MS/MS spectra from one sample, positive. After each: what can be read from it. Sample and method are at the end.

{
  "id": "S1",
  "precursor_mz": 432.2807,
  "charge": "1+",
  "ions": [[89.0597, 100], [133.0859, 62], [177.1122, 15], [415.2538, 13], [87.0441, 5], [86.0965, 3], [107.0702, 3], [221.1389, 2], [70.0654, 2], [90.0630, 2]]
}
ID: [M+NH4]+ of C18H38O10, probably Nonaethylene glycol, OCCOCCOCCOCCOCCOCCOCCOCCOCCO. Class: Organooxygen compounds. It comes off at 112 s.
Ranked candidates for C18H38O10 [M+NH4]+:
88% Nonaethylene glycol, OCCOCCOCCOCCOCCOCCOCCOCCOCCO
12% something else
Peaks:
87.0441 = C4H7O2+
89.0597 = C4H9O2+
133.0859 = C6H13O3+
177.1122 = C8H17O4+
415.2538 = C18H39O10+ (loss of NH3)

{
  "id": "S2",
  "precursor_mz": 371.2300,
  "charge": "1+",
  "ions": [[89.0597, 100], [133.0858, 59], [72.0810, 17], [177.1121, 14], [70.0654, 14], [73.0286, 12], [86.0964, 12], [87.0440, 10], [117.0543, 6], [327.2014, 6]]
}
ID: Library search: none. Formula: undetermined. Fragments with one fitting formula: 133.0858 C6H13O3+, 117.0543 C5H9O3+, 89.0597 C4H9O2+, 87.0440 C4H7O2+, 86.0964 C5H12N+, 73.0286 C3H5O2+, 72.0810 C4H10N+, 70.0654 C4H8N+. It comes off at 117 s.

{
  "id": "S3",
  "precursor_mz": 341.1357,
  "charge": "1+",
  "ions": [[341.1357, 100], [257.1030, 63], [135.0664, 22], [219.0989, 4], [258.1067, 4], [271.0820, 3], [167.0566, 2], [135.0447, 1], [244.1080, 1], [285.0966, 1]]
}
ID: C16H17N6O3+; most likely C16H16N6O3 as [M+H]+. No structure assigned. It comes off at 125 s.
Ranked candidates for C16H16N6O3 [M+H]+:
25% clathridimine, CN1C(=N)NC(=Nc2nc(Cc3ccc4c(c3)OCO4)cn2C)C1=O
5% Cc1noc(CNc2ncc(Cc3ccc4c(c3)OCO4)c(N)n2)n1 (in silico)
70% something else
Peaks:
135.0664 = C6H7N4+
219.0989 = C9H11N6O+
257.1030 = C13H13N4O2+ (loss of C3H4N2O)
271.0820 = C13H11N4O3+ (loss of C3H6N2)
341.1357 = C16H17N6O3+ precursor

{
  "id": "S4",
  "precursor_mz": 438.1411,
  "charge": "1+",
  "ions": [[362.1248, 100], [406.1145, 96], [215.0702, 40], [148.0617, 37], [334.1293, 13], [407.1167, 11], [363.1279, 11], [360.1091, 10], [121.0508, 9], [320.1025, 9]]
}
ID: C21H20N5O6+; most likely C21H19N5O6 as [M+H]+. No structure assigned. It comes off at 112 s.
Peaks:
121.0508 = C5H5N4+
148.0617 = C6H6N5+
215.0702 = C13H11O3+
320.1025 = C18H14N3O3+
360.1091 = C19H14N5O3+ (loss of C2H6O3)
362.1248 = C19H16N5O3+ (loss of C2H4O3)
406.1145 = C20H16N5O5+ (loss of CH4O)

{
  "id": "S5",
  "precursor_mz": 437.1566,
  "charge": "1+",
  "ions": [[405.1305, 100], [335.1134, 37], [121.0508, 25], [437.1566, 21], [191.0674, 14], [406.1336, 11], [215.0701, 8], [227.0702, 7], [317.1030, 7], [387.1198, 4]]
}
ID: Ion formula probably C21H21N6O5+. It comes off at 121 s.
Peaks:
121.0508 = C5H5N4+
191.0674 = C7H7N6O+
215.0701 = C13H11O3+
227.0702 = C14H11O3+
317.1030 = C18H13N4O2+
335.1134 = C18H15N4O3+
387.1198 = C20H15N6O3+ (loss of CH6O2)
405.1305 = C20H17N6O4+ (loss of CH4O)
437.1566 = C21H21N6O5+ precursor

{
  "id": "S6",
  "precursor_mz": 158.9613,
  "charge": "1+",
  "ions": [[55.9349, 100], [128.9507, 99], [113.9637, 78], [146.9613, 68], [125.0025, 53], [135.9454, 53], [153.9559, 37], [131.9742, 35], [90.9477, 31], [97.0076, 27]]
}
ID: Likely inorganic or metal-containing ion. It comes off at 121 s.

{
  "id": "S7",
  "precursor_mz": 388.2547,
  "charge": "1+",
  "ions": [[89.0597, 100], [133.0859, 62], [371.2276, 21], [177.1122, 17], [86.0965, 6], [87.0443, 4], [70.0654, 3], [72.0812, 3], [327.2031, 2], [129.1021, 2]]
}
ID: [M+NH4]+ of C16H34O9, probably Octaethylene glycol, OCCOCCOCCOCCOCCOCCOCCOCCO. Class: Organooxygen compounds. It comes off at 106 s.
Ranked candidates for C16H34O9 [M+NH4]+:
90% Octaethylene glycol, OCCOCCOCCOCCOCCOCCOCCOCCO
10% something else
Peaks:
87.0443 = C4H7O2+
89.0597 = C4H9O2+
133.0859 = C6H13O3+
177.1122 = C8H17O4+
371.2276 = C16H35O9+ (loss of NH3)

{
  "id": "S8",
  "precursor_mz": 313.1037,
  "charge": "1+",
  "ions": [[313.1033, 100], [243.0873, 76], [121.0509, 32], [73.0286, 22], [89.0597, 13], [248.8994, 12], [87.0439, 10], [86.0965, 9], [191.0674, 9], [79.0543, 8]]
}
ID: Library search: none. Formula candidates: C14H13N6O3+, score 0.25. Fragments with one fitting formula: 121.0509 C5H5N4+, 89.0597 C4H9O2+, 87.0439 C4H7O2+, 86.0965 C5H12N+, 79.0543 C6H7+, 73.0286 C3H5O2+. It comes off at 120 s.

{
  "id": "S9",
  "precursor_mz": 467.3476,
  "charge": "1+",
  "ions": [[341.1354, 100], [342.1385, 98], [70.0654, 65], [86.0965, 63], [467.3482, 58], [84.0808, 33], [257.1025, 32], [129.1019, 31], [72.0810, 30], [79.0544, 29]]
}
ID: Ion formula probably C26H47N2O5+. Another ion of the same compound would help confirm this. It comes off at 110 s.
Peaks:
70.0654 = C4H8N+
72.0810 = C4H10N+
79.0544 = C6H7+
84.0808 = C5H10N+
86.0965 = C5H12N+
129.1019 = C6H13N2O+
467.3482 = C26H47N2O5+ precursor

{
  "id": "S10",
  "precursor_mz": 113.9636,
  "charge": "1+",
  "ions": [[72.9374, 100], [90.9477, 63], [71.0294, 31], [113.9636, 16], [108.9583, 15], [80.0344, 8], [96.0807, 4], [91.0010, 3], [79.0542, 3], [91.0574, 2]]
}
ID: Probably not a sample metabolite as such: iron adduct ion, FeC2H4NO+. It comes off at 114 s.

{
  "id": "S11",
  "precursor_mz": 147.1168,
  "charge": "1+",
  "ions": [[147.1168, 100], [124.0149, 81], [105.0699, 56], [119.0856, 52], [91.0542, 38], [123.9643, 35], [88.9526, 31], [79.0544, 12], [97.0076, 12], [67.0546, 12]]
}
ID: Ion formula probably C11H15+. Another ion of the same compound would help confirm this. It comes off at 109 s.
Peaks:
67.0546 = C5H7+ (loss of C6H8)
79.0544 = C6H7+ (loss of C5H8)
91.0542 = C7H7+ (loss of C4H8)
105.0699 = C8H9+ (loss of C3H6)
119.0856 = C9H11+ (loss of C2H4)
147.1168 = C11H15+ precursor

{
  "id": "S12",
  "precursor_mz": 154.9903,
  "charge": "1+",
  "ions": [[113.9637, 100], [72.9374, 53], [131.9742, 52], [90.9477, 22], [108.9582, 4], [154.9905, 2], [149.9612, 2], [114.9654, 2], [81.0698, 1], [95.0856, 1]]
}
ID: Likely inorganic or metal-containing ion. It comes off at 112 s.

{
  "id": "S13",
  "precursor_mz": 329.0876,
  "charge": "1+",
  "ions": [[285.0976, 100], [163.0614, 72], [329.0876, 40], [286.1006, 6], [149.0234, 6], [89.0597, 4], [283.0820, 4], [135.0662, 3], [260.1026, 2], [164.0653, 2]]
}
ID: Ion formula probably C15H13N4O5+. It comes off at 112 s.
Peaks:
149.0234 = C8H5O3+
163.0614 = C7H7N4O+
283.0820 = C14H11N4O3+ (loss of CH2O2)
285.0976 = C14H13N4O3+ (loss of CO2)
329.0876 = C15H13N4O5+ precursor

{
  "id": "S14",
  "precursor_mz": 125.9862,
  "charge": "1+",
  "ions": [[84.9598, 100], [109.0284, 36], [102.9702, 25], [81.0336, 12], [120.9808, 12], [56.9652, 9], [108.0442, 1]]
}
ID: Probably not a sample metabolite as such: calcium adduct ion, CaC3H4NO2+. It comes off at 113 s.

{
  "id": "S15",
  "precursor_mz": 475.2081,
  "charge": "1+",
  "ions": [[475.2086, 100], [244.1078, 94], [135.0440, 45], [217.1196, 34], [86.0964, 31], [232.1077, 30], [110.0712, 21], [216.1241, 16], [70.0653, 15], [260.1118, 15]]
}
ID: Ion formula probably C25H27N6O4+. It comes off at 121 s.
Peaks:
70.0653 = C4H8N+
86.0964 = C5H12N+
110.0712 = C5H8N3+
135.0440 = C8H7O2+
216.1241 = C11H14N5+
217.1196 = C10H13N6+
232.1077 = C12H14N3O2+
244.1078 = C13H14N3O2+
475.2086 = C25H27N6O4+ precursor

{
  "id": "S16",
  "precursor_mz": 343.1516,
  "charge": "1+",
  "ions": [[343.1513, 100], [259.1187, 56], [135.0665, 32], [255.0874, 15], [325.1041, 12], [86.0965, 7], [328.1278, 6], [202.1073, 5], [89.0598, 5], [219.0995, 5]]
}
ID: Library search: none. Formula: undetermined. Fragments with one fitting formula: 135.0665 C6H7N4+, 89.0598 C4H9O2+, 86.0965 C5H12N+. It comes off at 110 s.

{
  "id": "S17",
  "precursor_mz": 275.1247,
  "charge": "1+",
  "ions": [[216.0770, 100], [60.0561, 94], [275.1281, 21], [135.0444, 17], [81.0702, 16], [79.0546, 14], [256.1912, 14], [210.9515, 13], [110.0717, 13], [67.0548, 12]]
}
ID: Ion formula probably C12H15N6O2+. It comes off at 115 s.
Peaks:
67.0548 = C5H7+
79.0546 = C6H7+
81.0702 = C6H9+
110.0717 = C5H8N3+
135.0444 = C8H7O2+
216.0770 = C11H10N3O2+ (loss of CH5N3)
275.1281 = C12H15N6O2+ precursor

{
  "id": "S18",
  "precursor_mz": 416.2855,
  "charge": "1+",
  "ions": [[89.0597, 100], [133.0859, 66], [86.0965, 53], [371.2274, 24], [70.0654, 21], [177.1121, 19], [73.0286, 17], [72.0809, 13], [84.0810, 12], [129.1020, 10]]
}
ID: Ion formula probably C18H42NO9+. Class: Organooxygen compounds. A better scan would help confirm this. It comes off at 108 s.
Peaks:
73.0286 = C3H5O2+
89.0597 = C4H9O2+
133.0859 = C6H13O3+
177.1121 = C8H17O4+
371.2274 = C16H35O9+ (loss of C2H7N)

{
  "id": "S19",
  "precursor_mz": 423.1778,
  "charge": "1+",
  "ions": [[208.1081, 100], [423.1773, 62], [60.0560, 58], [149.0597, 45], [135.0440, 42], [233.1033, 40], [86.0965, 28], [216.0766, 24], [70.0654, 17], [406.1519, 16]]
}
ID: C21H23N6O4+; most likely C21H22N6O4 as [M+H]+. No structure assigned. It comes off at 115 s.
Peaks:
70.0654 = C4H8N+
86.0965 = C5H12N+
135.0440 = C8H7O2+
149.0597 = C9H9O2+
208.1081 = C10H14N3O2+
216.0766 = C11H10N3O2+
233.1033 = C11H13N4O2+
406.1519 = C21H20N5O4+ (loss of NH3)
423.1773 = C21H23N6O4+ precursor

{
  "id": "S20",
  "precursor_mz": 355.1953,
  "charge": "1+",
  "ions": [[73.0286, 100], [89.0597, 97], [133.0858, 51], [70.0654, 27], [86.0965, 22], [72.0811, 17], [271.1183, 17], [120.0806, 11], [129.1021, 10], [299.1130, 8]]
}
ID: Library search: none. Formula: undetermined. Fragments with one fitting formula: 133.0858 C6H13O3+, 129.1021 C6H13N2O+, 120.0806 C8H10N+, 89.0597 C4H9O2+, 86.0965 C5H12N+, 73.0286 C3H5O2+, 72.0811 C4H10N+, 70.0654 C4H8N+. It comes off at 111 s.

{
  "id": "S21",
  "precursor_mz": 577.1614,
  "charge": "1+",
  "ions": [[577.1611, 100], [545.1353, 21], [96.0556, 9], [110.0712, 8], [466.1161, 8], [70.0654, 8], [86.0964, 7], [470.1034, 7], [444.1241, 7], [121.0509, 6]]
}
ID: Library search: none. Formula: undetermined. Neutral losses: CH4O to 545.1353. Fragments with one fitting formula: 121.0509 C5H5N4+, 110.0712 C5H8N3+, 96.0556 C4H6N3+, 86.0964 C5H12N+, 70.0654 C4H8N+. It comes off at 119 s.

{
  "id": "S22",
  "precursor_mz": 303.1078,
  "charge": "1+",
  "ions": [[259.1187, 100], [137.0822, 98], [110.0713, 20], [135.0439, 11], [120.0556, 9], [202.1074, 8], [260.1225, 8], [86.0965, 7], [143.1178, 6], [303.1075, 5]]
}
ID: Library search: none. Formula candidates: C14H15N4O4+, score 0.21. Neutral losses: CO2 to 259.1187. Fragments with one fitting formula: 137.0822 C6H9N4+, 120.0556 C6H6N3+, 110.0713 C5H8N3+, 86.0965 C5H12N+. It comes off at 115 s.

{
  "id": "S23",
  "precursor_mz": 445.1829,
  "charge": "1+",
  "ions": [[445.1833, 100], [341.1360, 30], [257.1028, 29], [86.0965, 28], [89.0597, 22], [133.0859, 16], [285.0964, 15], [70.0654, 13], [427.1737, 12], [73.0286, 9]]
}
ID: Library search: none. Formula: undetermined. Neutral losses: H2O to 427.1737. Fragments with one fitting formula: 133.0859 C6H13O3+, 89.0597 C4H9O2+, 86.0965 C5H12N+, 73.0286 C3H5O2+, 70.0654 C4H8N+. It comes off at 122 s.

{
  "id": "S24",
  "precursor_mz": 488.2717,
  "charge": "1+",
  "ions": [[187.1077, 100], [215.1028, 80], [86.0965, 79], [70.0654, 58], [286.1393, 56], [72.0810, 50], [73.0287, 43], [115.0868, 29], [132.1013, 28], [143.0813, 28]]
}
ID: C21H38N5O8+; most likely C21H37N5O8 as [M+H]+. No structure assigned. A better scan would help confirm this. It comes off at 112 s.
Peaks:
70.0654 = C4H8N+
72.0810 = C4H10N+
73.0287 = C3H5O2+
86.0965 = C5H12N+
115.0868 = C5H11N2O+
132.1013 = C6H14NO2+
143.0813 = C6H11N2O2+
187.1077 = C8H15N2O3+
215.1028 = C9H15N2O4+
286.1393 = C12H20N3O5+

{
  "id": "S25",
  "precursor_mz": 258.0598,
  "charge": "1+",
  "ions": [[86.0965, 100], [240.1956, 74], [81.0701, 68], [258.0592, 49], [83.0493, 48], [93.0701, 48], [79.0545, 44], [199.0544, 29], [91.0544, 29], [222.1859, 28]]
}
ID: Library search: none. Formula: undetermined. Fragments with one fitting formula: 93.0701 C7H9+, 91.0544 C7H7+, 83.0493 C5H7O+, 79.0545 C6H7+. It comes off at 106 s.

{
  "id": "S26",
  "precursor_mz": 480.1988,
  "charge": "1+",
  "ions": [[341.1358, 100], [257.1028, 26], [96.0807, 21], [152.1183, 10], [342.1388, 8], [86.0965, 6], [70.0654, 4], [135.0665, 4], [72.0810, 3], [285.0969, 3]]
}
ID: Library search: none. Formula: undetermined. Fragments with one fitting formula: 152.1183 C8H14N3+, 96.0807 C6H10N+, 86.0965 C5H12N+. It comes off at 124 s.

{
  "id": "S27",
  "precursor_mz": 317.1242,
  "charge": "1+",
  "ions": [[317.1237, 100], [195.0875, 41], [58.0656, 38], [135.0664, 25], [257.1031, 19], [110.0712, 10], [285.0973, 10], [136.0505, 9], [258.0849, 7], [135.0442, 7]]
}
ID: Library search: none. Formula candidates: C15H17N4O4+, score 0.39. Neutral losses: CH4O to 285.0973, C2H4O2 to 257.1031. Fragments with one fitting formula: 135.0664 C6H7N4+, 110.0712 C5H8N3+, 58.0656 C3H8N+. It comes off at 123 s.

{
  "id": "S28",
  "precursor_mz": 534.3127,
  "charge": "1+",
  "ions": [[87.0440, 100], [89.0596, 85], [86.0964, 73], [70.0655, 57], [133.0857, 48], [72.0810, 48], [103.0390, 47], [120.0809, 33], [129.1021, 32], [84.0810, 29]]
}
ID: Ion formula probably C22H48NO13+. It comes off at 124 s.
Peaks:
87.0440 = C4H7O2+
89.0596 = C4H9O2+
103.0390 = C4H7O3+
133.0857 = C6H13O3+

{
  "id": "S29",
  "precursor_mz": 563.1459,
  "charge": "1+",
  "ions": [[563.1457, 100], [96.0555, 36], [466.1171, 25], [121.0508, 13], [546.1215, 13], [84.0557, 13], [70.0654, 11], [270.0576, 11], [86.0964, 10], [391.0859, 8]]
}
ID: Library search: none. Formula: undetermined. Neutral losses: NH3 to 546.1215. Fragments with one fitting formula: 121.0508 C5H5N4+, 96.0555 C4H6N3+, 86.0964 C5H12N+, 84.0557 C3H6N3+, 70.0654 C4H8N+. It comes off at 108 s.

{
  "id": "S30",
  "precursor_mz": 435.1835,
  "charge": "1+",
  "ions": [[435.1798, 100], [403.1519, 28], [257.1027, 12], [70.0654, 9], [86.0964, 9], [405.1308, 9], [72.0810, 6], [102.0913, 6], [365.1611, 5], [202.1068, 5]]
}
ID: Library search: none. Formula: undetermined. Fragments with one fitting formula: 102.0913 C5H12NO+, 86.0964 C5H12N+, 72.0810 C4H10N+, 70.0654 C4H8N+. It comes off at 109 s.

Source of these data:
Source given for the study: environmental samples
Acquired on: Q Exactive
Preparation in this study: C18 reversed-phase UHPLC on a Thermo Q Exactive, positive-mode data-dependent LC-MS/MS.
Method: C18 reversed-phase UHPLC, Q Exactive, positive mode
Dataset: EMP 500 Metabolomics
Tags: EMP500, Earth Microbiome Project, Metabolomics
